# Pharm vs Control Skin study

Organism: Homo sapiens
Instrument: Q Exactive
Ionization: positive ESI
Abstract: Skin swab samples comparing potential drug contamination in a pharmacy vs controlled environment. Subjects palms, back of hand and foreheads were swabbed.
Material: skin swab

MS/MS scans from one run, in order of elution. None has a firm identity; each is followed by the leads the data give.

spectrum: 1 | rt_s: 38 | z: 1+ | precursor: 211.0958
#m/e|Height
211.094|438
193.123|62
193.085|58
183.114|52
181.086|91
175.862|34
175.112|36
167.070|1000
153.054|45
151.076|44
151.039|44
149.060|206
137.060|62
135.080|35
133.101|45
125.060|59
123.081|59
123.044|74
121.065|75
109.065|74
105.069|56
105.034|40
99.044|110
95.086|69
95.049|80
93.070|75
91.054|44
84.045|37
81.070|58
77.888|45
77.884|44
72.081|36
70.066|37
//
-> Fragments with one fitting formula: 137.060 C8H9O2+, 125.060 C7H9O2+, 121.065 C8H9O+, 109.065 C7H9O+, 99.044 C5H7O2+, 95.086 C7H11+, 95.049 C6H7O+, 93.070 C7H9+, 81.070 C6H9+. Formula: undetermined. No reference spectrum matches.

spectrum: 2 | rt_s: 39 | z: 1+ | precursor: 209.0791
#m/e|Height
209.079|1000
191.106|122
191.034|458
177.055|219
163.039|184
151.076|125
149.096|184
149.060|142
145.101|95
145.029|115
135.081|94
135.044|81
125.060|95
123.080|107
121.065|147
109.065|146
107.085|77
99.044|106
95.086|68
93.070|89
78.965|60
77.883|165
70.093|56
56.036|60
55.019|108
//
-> Tentative composition C9H14NaO4+. This ion alone may not settle the call.

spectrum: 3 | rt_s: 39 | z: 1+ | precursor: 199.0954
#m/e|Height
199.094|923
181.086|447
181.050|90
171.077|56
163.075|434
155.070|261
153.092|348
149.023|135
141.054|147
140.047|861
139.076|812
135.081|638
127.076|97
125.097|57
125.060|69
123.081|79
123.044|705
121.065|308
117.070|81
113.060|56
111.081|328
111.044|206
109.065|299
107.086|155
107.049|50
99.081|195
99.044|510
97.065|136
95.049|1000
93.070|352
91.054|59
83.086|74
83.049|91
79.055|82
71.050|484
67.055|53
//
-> Fragments with one fitting formula: 171.077 C7H11N2O3+, 155.070 C8H11O3+, 141.054 C7H9O3+, 135.081 C9H11O+, 127.076 C7H11O2+, 125.097 C8H13O+, 125.060 C7H9O2+, 123.044 C7H7O2+, 121.065 C8H9O+, 113.060 C6H9O2+, 111.081 C7H11O+, 111.044 C6H7O2+, 109.065 C7H9O+, 107.086 C8H11+, 99.081 C6H11O+, 99.044 C5H7O2+, 97.065 C6H9O+, 95.049 C6H7O+, 93.070 C7H9+, 91.054 C7H7+, 83.086 C6H11+, 83.049 C5H7O+, 79.055 C6H7+, 71.050 C4H7O+, 67.055 C5H7+. Formula: undetermined. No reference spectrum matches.

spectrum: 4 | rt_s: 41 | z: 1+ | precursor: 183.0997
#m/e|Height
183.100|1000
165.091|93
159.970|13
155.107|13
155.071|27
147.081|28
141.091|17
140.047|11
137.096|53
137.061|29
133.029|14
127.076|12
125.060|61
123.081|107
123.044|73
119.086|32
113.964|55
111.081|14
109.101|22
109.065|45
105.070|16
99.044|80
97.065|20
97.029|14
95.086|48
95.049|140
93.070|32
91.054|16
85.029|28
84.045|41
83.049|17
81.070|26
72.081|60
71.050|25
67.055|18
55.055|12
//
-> Tentative composition C6H11N6O+. A better scan would help confirm this.

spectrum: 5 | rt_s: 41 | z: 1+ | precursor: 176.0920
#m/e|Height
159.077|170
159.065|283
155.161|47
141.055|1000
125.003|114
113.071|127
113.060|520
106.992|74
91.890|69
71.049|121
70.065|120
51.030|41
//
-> C7H14NO4+; most likely C7H10O4 as [M+NH4]+. No structure assigned.
Peak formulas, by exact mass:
- 159.065 C7H11O4+ loss of NH3
- 141.055 C7H9O3+ loss of H2O + NH3
- 113.060 C6H9O2+ loss of CH5NO2
- 71.049 C4H7O+

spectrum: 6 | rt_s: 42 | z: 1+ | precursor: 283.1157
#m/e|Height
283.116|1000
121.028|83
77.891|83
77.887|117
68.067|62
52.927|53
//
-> Tentative composition C12H20NaO6+.

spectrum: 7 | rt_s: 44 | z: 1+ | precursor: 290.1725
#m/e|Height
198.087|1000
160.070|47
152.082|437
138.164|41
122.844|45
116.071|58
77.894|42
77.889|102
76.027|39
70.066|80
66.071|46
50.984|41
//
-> Fragments with one fitting formula: 116.071 C5H10NO2+, 70.066 C4H8N+. Formula: undetermined. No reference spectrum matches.

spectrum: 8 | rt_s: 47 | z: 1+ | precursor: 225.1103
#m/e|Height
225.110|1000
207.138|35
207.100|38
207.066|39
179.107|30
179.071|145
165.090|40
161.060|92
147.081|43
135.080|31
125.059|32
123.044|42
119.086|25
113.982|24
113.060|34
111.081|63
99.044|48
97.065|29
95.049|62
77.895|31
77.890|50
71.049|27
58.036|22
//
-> Tentative composition C10H18NaO4+. This spectrum alone may not be enough to confirm it.
Peak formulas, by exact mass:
- 225.110 C10H18NaO4+ (precursor)
- 207.100 C10H16NaO3+ loss of H2O
- 165.090 C10H13O2+ loss of H5NaO2
- 147.081 C10H11O+ loss of H7NaO3
- 135.080 C9H11O+ loss of CH7NaO3
- 125.059 C7H9O2+
- 123.044 C7H7O2+
- 119.086 C9H11+
- 113.060 C6H9O2+
- 111.081 C7H11O+
- 99.044 C5H7O2+
- 97.065 C6H9O+
- 95.049 C6H7O+
- 71.049 C4H7O+

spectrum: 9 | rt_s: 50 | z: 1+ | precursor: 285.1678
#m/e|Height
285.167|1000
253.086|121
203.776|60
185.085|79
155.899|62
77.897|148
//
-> Tentative composition C13H26NaO5+. A better scan would help confirm this.

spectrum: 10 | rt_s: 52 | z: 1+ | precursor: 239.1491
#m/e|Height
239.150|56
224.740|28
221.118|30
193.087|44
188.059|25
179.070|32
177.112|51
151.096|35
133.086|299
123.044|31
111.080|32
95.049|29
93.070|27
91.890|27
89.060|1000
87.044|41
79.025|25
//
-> [M+H]+ of C10H22O6, probably pentaethylene glycol, OCCOCCOCCOCCOCCO.
Ranked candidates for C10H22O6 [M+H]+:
- pentaethylene glycol, OCCOCCOCCOCCOCCO, p=0.85
- something else, p=0.15
Peak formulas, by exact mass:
- 239.150 C10H23O6+ (precursor)
- 177.112 C8H17O4+ loss of C2H6O2
- 133.086 C6H13O3+
- 89.060 C4H9O2+
- 87.044 C4H7O2+

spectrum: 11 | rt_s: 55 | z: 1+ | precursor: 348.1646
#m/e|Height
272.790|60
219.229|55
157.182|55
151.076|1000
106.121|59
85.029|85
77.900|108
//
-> Tentative composition C15H26NO8+. A better scan would help confirm this.
Ranked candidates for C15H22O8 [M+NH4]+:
- 1-(p-Hydroxyphenyl)propylene glycol 4'-glucoside, CC(O)C(O)c1ccc(OC2OC(CO)C(O)C(O)C2O)cc1, p=0.12
- something else, p=0.88
Peak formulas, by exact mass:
- 151.076 C9H11O2+
- 85.029 C4H5O2+

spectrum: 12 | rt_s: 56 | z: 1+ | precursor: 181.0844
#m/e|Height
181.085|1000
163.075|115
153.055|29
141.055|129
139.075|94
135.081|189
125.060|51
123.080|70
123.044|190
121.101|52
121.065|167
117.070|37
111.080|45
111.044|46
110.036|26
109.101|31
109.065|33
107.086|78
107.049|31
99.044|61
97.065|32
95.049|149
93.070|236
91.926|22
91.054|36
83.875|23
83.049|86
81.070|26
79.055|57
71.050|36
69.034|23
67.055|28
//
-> Tentative composition C8H14NaO3+. This spectrum alone may not be enough to confirm it.
Peak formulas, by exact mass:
- 181.085 C8H14NaO3+ (precursor)
- 139.075 C8H11O2+ loss of H3NaO
- 125.060 C7H9O2+ loss of CH5NaO
- 121.065 C8H9O+ loss of H5NaO2
- 111.080 C7H11O+ loss of CH3NaO2
- 111.044 C6H7O2+ loss of C2H7NaO
- 109.065 C7H9O+ loss of CH5NaO2
- 107.086 C8H11+ loss of H3NaO3
- 107.049 C7H7O+ loss of CH7NaO2
- 99.044 C5H7O2+ loss of C3H7NaO
- 97.065 C6H9O+ loss of C2H5NaO2
- 95.049 C6H7O+ loss of C2H7NaO2
- 93.070 C7H9+ loss of CH5NaO3
- 91.054 C7H7+ loss of CH7NaO3
- 83.049 C5H7O+ loss of C3H7NaO2
- 81.070 C6H9+
- 79.055 C6H7+
- 71.050 C4H7O+
- 69.034 C4H5O+
- 67.055 C5H7+

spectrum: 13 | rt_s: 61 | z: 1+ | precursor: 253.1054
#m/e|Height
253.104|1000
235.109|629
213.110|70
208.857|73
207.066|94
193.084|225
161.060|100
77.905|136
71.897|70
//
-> Tentative composition C11H18NaO5+. A better scan would help confirm this.

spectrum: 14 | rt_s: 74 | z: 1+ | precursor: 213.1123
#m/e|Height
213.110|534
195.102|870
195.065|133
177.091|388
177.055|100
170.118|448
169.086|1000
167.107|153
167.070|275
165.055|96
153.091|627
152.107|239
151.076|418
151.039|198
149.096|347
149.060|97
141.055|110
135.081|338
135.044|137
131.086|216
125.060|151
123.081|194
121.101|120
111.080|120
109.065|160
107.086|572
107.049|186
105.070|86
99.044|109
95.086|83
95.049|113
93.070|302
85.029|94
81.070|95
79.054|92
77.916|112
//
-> Mass differences fit H2O to 195.102, 2 H2O to 177.091, C2H4O2 to 153.091, CH2O2 + H2O to 149.096. Fragments with one fitting formula: 169.086 C9H13O3+, 152.107 C9H14NO+, 151.076 C9H11O2+, 149.096 C10H13O+, 141.055 C7H9O3+, 135.081 C9H11O+, 125.060 C7H9O2+, 121.101 C9H13+, 111.080 C7H11O+, 109.065 C7H9O+, 107.086 C8H11+, 107.049 C7H7O+, 105.070 C8H9+, 99.044 C5H7O2+, 95.086 C7H11+, 95.049 C6H7O+, 93.070 C7H9+, 85.029 C4H5O2+, 81.070 C6H9+, 79.054 C6H7+. Formula: undetermined. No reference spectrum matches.

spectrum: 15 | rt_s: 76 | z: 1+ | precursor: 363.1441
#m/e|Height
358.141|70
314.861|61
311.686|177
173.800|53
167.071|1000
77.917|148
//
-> C19H23O7+; most likely C19H22O7 as [M+H]+. No structure assigned. A better scan would help confirm this.
Peak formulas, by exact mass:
- 167.071 C9H11O3+

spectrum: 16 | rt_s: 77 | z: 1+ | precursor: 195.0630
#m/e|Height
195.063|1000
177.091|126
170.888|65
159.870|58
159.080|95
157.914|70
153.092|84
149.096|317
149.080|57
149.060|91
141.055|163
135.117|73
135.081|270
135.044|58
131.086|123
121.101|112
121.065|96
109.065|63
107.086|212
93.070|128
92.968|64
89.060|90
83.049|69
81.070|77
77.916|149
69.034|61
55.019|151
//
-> Tentative composition C8H12NaO4+. A better scan would help confirm this.
